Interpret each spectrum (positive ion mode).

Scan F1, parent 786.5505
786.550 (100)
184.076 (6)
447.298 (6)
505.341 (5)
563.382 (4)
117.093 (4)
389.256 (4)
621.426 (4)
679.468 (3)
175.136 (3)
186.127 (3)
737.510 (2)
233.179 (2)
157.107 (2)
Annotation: Best ion formula, uncertain: C44H78NNaO7P+. This ion alone may not settle the call. tR 580 s.

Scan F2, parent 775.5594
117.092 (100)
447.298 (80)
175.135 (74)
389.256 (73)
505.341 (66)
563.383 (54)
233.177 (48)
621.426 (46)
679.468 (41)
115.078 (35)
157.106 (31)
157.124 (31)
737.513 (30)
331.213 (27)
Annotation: By mass alone: 115.078 C6H11O2+. tR 580 s.

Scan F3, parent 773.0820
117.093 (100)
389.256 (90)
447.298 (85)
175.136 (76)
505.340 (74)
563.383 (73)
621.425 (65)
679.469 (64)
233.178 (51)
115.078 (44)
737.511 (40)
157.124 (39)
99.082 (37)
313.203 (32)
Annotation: No confident match or formula. tR 581 s.

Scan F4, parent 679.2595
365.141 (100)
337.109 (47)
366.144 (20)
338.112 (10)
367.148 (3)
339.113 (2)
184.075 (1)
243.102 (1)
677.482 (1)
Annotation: Ranked ion formulas (unconfirmed): C33H43O15+ 0.42; C31H44NaO15+ 0.10. tR 582 s.

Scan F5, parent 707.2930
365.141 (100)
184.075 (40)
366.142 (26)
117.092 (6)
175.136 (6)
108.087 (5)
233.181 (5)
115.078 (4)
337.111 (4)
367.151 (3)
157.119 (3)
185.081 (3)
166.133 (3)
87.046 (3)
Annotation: Unknown. tR 587 s.

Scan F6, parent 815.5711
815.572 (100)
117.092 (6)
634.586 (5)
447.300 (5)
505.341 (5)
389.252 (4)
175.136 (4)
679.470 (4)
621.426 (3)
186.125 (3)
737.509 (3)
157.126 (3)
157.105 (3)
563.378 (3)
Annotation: Unknown. tR 587 s.

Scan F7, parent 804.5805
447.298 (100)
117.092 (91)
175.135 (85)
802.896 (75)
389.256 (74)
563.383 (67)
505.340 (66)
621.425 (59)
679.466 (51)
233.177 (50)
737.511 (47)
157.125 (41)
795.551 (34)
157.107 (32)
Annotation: By mass alone: 157.125 C9H17O2+. tR 590 s.

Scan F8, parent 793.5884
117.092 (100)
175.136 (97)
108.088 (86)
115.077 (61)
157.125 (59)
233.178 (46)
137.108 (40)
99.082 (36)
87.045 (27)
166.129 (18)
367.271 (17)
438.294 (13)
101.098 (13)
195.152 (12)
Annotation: By mass alone: 157.125 C9H17O2+, 87.045 C4H7O2+. tR 590 s.

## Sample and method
Source: Homo sapiens
Mass spectrometer: maXis
Preparation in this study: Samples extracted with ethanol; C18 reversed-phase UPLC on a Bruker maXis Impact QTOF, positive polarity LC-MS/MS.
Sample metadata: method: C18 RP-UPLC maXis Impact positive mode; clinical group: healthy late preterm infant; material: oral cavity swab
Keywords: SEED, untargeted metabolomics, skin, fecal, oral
